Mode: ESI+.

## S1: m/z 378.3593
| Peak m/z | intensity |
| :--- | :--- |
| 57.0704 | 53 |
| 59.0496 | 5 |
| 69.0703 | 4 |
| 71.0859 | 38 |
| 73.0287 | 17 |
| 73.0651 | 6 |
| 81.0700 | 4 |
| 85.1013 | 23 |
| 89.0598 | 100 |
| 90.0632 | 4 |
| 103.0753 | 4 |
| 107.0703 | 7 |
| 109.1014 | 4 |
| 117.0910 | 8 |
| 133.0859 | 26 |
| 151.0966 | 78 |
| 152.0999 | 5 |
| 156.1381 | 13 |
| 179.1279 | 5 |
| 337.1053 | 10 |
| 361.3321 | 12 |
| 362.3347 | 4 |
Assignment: [M+NH4]+ of C21H44O4; a weak lead is 2-[2-(2-pentadecoxyethoxy)ethoxy]ethanol, CCCCCCCCCCCCCCCOCCOCCOCCO or something close to it. Class: Organooxygen compounds. Elutes at 322 s.
Chance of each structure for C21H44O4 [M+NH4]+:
2-[2-(2-pentadecoxyethoxy)ethoxy]ethanol, CCCCCCCCCCCCCCCOCCOCCOCCO, p=69%
other, p=31%

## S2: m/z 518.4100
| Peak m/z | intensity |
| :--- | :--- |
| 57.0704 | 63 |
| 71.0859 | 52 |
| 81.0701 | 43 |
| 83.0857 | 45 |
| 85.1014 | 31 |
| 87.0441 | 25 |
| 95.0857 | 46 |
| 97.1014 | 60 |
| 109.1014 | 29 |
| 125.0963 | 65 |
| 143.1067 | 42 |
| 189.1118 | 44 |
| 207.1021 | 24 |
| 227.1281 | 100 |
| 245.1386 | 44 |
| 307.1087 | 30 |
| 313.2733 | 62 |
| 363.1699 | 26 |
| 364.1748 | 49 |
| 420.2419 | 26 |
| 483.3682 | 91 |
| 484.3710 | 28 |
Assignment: Low-mass fragments fit 97.1014 C7H13+, 95.0857 C7H11+, 83.0857 C6H11+, 71.0859 C5H11+, 57.0704 C4H9+. Elutes at 322 s.

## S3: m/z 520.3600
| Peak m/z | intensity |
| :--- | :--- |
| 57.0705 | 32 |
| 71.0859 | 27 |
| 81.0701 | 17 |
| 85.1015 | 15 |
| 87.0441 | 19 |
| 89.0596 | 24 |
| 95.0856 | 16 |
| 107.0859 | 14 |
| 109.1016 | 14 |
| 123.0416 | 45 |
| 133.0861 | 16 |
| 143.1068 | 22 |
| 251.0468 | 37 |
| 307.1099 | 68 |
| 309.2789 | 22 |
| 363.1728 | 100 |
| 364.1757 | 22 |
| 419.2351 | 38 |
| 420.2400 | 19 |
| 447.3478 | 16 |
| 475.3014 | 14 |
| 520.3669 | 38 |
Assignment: Mass differences fit C2H7N to 475.3014. Low-mass fragments fit 89.0596 C4H9O2+, 87.0441 C4H7O2+, 81.0701 C6H9+, 71.0859 C5H11+, 57.0705 C4H9+. Often a marker: 89.0596 (polyethylene glycol unit); isomers are possible. Elutes at 324 s.

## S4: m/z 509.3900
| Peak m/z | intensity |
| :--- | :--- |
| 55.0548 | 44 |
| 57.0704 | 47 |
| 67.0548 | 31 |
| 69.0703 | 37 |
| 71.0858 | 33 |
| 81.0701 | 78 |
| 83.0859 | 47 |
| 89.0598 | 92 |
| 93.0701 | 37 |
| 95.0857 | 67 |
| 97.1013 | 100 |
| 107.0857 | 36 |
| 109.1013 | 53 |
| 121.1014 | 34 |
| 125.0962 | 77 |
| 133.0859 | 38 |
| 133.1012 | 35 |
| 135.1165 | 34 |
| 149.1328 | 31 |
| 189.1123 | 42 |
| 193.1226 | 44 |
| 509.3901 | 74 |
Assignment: Low-mass fragments fit 109.1013 C8H13+, 97.1013 C7H13+, 95.0857 C7H11+, 89.0598 C4H9O2+, 81.0701 C6H9+. Often a marker: 89.0598 (polyethylene glycol unit); isomers are possible. Elutes at 323 s.

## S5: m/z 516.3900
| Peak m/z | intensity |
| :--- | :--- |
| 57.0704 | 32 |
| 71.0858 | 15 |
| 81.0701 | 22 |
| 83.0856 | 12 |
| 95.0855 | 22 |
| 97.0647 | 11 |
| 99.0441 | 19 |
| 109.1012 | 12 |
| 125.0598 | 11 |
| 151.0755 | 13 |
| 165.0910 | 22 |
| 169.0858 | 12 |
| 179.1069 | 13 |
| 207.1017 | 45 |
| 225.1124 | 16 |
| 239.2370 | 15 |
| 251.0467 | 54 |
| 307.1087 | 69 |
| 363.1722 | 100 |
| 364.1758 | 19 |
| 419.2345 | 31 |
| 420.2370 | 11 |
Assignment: Assigned ions: 207.1017 C12H15O3+, 165.0910 C10H13O2+, 99.0441 C5H7O2+, 95.0855 C7H11+, 81.0701 C6H9+, 57.0704 C4H9+. C28H54NO7+; most likely C28H50O7 as [M+NH4]+. No structure assigned. Elutes at 323 s.

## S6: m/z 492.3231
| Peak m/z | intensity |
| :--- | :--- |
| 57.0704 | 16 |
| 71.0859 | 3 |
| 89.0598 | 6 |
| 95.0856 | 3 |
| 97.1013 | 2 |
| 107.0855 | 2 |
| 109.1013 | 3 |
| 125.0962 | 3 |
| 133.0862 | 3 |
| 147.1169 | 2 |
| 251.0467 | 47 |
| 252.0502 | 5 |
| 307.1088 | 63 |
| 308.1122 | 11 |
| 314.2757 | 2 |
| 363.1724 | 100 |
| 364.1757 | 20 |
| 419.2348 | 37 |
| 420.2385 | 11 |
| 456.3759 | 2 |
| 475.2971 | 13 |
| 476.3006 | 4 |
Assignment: [M+NH4]+ of C28H43O4P; best candidate, uncertain: bis(2,4-ditert-butylphenyl) hydrogen phosphate, CC(C)(C)c1ccc(OP(=O)(O)Oc2ccc(C(C)(C)C)cc2C(C)(C)C)c(C(C)(C)C)c1. Elutes at 322 s.
Chance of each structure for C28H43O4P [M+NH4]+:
bis(2,4-ditert-butylphenyl) hydrogen phosphate, CC(C)(C)c1ccc(OP(=O)(O)Oc2ccc(C(C)(C)C)cc2C(C)(C)C)c(C(C)(C)C)c1, p=63%
bis(2,6-ditert-butylphenyl) hydrogen phosphate, CC(C)(C)c1cccc(C(C)(C)C)c1OP(=O)(O)Oc1c(C(C)(C)C)cccc1C(C)(C)C, p=4%
bis(3,5-ditert-butylphenyl) hydrogen phosphate, CC(C)(C)c1cc(OP(=O)(O)Oc2cc(C(C)(C)C)cc(C(C)(C)C)c2)cc(C(C)(C)C)c1, p=3%
other, p=30%

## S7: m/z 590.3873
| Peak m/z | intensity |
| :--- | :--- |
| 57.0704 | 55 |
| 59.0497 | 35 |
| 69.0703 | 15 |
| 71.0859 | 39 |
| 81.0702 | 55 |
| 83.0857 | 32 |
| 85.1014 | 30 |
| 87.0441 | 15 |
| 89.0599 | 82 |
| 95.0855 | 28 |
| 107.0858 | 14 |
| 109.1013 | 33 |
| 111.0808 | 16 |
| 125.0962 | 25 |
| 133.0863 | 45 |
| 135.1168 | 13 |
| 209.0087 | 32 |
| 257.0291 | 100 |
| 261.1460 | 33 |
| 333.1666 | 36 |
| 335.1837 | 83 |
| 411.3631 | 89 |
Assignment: Low-mass fragments fit 89.0599 C4H9O2+, 81.0702 C6H9+, 71.0859 C5H11+, 59.0497 C3H7O+, 57.0704 C4H9+. Often a marker: 89.0599 (polyethylene glycol unit); isomers are possible. Elutes at 326 s.

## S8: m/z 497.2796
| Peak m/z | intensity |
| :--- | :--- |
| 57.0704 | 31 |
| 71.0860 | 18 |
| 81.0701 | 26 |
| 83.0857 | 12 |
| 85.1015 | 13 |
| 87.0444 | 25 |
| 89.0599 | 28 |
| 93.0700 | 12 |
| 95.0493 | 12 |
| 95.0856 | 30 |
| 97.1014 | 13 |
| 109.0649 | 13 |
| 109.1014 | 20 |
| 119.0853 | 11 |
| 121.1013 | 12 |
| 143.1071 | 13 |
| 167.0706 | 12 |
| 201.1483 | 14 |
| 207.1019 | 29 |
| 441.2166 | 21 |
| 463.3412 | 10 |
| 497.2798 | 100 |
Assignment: C28H43NaO4P+; most likely C28H43O4P as [M+Na]+. No structure assigned. Another ion of the same compound would help confirm this. Elutes at 327 s.

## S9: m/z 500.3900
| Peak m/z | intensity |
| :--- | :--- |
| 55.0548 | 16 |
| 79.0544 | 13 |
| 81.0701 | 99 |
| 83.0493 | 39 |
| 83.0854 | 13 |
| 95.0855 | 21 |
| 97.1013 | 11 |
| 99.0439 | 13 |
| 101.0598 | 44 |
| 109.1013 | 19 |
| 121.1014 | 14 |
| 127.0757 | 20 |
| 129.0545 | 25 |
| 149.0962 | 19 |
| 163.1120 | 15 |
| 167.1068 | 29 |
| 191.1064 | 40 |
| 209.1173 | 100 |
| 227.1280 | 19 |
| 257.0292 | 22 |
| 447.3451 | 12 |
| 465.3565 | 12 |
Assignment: Low-mass fragments fit 109.1013 C8H13+, 95.0855 C7H11+, 83.0854 C6H11+, 81.0701 C6H9+, 55.0548 C4H7+. Elutes at 325 s.

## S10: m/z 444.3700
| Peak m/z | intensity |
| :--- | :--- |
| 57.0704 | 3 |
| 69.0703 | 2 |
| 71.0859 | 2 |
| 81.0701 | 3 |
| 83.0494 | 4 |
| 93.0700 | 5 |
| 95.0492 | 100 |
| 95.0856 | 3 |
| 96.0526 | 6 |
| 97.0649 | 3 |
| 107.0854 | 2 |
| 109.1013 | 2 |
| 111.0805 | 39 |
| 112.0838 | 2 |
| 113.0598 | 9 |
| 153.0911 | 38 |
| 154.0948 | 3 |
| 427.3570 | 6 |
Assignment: Fragments: 153.0911 C9H13O2+, 111.0805 C7H11O+, 95.0492 C6H7O+. Best ion formula, uncertain: C25H50NO5+. Elutes at 324 s.

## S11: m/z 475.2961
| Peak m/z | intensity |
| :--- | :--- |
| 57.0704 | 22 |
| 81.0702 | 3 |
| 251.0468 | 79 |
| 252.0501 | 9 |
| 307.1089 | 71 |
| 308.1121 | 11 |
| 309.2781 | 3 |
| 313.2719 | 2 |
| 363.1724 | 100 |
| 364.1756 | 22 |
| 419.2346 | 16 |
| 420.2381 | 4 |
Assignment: C28H44O4P+; most likely C28H43O4P as [M+H]+. No structure assigned. Class: Organic phosphoric acids and derivatives. Elutes at 323 s.
Chance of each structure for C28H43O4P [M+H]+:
bis(2,4-ditert-butylphenyl) hydrogen phosphate, CC(C)(C)c1ccc(OP(=O)(O)Oc2ccc(C(C)(C)C)cc2C(C)(C)C)c(C(C)(C)C)c1, p=30%
bis(2,6-ditert-butylphenyl) hydrogen phosphate, CC(C)(C)c1cccc(C(C)(C)C)c1OP(=O)(O)Oc1c(C(C)(C)C)cccc1C(C)(C)C, p=7%
CC(C)(C)CC(C)(C)c1ccc(OP(=O)(O)Oc2ccc(C(C)(C)CC(C)(C)C)cc2)cc1, p=4%
bis(3,5-ditert-butylphenyl) hydrogen phosphate, CC(C)(C)c1cc(OP(=O)(O)Oc2cc(C(C)(C)C)cc(C(C)(C)C)c2)cc(C(C)(C)C)c1, p=3%
other, p=56%

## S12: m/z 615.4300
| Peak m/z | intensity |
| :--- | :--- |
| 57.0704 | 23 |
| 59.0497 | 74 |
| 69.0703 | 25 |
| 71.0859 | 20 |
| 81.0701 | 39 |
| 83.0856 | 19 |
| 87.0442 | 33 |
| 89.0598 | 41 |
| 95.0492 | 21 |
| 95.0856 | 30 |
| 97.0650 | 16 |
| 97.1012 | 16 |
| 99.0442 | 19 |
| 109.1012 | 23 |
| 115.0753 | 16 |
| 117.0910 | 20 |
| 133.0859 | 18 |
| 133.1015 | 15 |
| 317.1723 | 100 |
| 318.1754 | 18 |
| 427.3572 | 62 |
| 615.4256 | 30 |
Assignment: Low-mass fragments fit 95.0856 C7H11+, 89.0598 C4H9O2+, 87.0442 C4H7O2+, 81.0701 C6H9+, 59.0497 C3H7O+. Often a marker: 89.0598 (polyethylene glycol unit); isomers are possible. Elutes at 322 s.

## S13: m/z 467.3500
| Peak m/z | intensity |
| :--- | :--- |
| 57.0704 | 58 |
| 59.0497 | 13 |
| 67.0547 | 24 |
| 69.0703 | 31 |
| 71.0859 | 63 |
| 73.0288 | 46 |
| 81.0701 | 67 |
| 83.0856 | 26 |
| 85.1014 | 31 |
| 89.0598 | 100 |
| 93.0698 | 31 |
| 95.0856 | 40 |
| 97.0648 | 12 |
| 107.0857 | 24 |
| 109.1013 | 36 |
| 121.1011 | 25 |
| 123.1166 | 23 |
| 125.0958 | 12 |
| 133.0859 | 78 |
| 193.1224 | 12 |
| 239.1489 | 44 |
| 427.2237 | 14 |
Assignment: Best ion formula, uncertain: C29H48NaO3+. Another ion of the same compound would help confirm this. Elutes at 327 s.

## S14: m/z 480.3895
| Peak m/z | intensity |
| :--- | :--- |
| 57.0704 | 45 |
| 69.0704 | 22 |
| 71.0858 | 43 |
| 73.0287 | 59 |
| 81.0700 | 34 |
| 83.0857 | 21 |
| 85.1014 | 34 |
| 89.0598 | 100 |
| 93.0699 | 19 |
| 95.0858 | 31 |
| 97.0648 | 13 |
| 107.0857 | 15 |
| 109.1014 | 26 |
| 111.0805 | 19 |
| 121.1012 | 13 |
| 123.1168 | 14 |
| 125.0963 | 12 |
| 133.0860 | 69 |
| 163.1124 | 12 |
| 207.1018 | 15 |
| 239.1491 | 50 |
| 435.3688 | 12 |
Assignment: Best ion formula, uncertain: C25H54NO7+. This scan alone may not settle the call. Elutes at 323 s.
Chance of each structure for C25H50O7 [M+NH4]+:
CCCCCCCCCCCCCOCCOCCOCCOCCOCCC(=O)OC, p=14%
other, p=86%

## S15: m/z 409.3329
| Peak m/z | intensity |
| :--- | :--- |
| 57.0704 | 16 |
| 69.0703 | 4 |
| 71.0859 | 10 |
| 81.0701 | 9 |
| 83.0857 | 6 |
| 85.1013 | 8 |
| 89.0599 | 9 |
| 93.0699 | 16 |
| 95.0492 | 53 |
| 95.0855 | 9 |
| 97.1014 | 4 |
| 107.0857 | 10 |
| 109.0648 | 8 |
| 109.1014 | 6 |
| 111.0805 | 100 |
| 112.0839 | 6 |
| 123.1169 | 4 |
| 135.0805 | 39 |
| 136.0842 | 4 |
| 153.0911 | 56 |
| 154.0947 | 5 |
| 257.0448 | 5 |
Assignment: Main product ions: 153.0911 C9H13O2+, 111.0805 C7H11O+, 95.0492 C6H7O+. C25H45O4+; most likely C25H44O4 as [M+H]+. No structure assigned. Elutes at 325 s.

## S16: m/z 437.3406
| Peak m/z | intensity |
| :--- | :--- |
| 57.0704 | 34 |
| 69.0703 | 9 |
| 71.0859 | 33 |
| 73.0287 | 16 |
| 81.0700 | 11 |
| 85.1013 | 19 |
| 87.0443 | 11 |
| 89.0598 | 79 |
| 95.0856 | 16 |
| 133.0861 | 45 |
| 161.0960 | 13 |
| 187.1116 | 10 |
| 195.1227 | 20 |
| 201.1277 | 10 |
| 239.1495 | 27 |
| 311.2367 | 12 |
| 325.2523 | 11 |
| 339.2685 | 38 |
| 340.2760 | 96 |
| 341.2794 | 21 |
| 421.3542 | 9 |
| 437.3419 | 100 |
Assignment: Best ion formula, uncertain: C30H45O2+. Another ion of the same compound would help confirm this. Elutes at 328 s.

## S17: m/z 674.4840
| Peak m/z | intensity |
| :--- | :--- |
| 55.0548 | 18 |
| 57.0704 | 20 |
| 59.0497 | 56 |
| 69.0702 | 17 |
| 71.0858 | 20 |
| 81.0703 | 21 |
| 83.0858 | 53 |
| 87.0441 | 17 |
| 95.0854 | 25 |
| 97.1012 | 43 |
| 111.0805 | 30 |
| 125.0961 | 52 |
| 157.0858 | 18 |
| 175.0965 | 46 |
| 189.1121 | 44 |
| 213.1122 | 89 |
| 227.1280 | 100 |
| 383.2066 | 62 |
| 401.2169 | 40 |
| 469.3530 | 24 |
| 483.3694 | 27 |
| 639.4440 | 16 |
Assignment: Best ion formula, uncertain: C36H68NO10+. Elutes at 329 s.

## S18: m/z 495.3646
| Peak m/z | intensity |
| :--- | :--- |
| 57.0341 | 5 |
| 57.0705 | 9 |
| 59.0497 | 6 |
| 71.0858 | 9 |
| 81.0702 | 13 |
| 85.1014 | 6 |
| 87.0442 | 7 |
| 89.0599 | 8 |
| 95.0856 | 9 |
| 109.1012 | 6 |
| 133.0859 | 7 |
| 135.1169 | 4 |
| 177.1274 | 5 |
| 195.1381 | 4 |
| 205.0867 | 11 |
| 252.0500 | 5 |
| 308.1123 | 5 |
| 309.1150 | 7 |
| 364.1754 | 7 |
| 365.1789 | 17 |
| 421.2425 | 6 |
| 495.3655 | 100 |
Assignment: The ion is C27H52NaO6+. Another ion of the same compound would help confirm this. Elutes at 324 s.

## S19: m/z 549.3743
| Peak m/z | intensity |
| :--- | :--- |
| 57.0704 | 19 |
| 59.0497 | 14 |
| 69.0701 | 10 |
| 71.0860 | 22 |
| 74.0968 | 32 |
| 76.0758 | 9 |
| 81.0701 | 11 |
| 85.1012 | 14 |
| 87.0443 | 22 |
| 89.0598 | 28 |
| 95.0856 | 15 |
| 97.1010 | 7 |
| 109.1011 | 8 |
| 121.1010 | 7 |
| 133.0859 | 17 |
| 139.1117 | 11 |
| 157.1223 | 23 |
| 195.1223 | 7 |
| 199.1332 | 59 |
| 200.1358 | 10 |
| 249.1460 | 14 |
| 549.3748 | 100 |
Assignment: Best ion formula, uncertain: C30H54NaO7+. Elutes at 324 s.

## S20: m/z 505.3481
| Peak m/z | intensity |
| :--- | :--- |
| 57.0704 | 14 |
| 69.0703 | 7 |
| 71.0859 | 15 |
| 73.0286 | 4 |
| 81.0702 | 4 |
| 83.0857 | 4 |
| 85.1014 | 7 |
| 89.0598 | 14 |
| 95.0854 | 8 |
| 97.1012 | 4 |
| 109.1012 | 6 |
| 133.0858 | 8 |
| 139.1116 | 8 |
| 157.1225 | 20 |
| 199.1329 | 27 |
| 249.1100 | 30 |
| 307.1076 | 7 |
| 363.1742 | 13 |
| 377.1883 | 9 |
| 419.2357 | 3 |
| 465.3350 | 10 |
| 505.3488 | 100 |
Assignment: Low-mass fragments fit 95.0854 C7H11+, 89.0598 C4H9O2+, 71.0859 C5H11+, 69.0703 C5H9+, 57.0704 C4H9+. Often a marker: 89.0598 (polyethylene glycol unit); isomers are possible. Elutes at 325 s.

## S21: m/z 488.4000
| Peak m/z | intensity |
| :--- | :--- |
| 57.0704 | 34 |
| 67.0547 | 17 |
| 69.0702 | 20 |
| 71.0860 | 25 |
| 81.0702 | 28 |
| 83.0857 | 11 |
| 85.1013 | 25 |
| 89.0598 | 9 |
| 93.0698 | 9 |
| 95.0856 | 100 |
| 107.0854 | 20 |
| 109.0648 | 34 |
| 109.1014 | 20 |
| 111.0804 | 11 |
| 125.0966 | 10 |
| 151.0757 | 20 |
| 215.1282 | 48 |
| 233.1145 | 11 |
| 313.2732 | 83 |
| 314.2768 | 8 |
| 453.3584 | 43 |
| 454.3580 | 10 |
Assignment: Low-mass fragments fit 95.0856 C7H11+, 85.1013 C6H13+, 81.0702 C6H9+, 71.0860 C5H11+, 57.0704 C4H9+. Elutes at 329 s.

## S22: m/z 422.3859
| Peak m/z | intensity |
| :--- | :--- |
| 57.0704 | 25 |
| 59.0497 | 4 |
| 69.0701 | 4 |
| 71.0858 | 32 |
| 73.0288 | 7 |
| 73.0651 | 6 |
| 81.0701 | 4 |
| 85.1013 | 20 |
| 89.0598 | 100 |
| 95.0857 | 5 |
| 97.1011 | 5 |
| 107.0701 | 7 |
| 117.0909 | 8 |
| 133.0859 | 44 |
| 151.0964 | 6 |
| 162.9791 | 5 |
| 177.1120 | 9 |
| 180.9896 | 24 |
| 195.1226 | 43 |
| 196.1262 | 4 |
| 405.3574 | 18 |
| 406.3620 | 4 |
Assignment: [M+NH4]+ of C23H48O5; a weak lead is 2-[2-[2-(2-pentadecoxyethoxy)ethoxy]ethoxy]ethanol, CCCCCCCCCCCCCCCOCCOCCOCCOCCO or something close to it. Elutes at 321 s.
Chance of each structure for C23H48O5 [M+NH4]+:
2-[2-[2-(2-pentadecoxyethoxy)ethoxy]ethoxy]ethanol, CCCCCCCCCCCCCCCOCCOCCOCCOCCO, p=68%
other, p=32%

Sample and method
Organism or sample type: Homo sapiens
Acquired on: Q Exactive
Study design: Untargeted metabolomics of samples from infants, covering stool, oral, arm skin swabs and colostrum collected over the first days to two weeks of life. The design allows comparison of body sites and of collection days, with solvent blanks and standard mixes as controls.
Time: day 1
Material: arm skin swab
Method: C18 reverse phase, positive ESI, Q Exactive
Extract: ethanol-water (9:1)
